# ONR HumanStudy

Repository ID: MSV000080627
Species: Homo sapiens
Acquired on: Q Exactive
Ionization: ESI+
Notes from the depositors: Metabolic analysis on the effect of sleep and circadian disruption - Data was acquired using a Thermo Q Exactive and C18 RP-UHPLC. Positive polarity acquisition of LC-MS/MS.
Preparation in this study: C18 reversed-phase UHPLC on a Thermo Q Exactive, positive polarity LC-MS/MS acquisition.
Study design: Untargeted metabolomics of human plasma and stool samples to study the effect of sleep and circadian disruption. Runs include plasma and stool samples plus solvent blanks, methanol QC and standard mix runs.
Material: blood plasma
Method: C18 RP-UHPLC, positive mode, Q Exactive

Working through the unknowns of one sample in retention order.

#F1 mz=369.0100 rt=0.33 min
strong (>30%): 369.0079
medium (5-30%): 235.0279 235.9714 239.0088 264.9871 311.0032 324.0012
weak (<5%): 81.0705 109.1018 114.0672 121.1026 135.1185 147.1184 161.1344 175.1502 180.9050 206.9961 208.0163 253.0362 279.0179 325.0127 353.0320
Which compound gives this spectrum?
Fragments with one fitting formula: 109.1018 C8H13+, 81.0705 C6H9+. No formula scored well. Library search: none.

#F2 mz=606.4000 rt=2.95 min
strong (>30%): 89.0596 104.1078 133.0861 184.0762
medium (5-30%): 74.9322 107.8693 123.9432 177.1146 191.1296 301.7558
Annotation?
Fragments with one fitting formula: 104.1078 C5H14NO+, 89.0596 C4H9O2+. Often a marker: 104.1078 (choline), 89.0596 (polyethylene glycol unit); isomers are possible. Tentative formulas, best first: C34H56NO8+ (score 0.25, explains 79%). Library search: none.

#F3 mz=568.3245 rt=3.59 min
strong (>30%): 104.1069 [C5H14NO+] 184.0733 [C5H15NO4P+]
medium (5-30%): 86.0964 [C5H12N+]
weak (<5%): 60.0814 105.1107 154.0064 185.0784 464.7995
Annotation?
A weak lead: PC 18:1;O2, C26H50NO10P, [M+H]+.
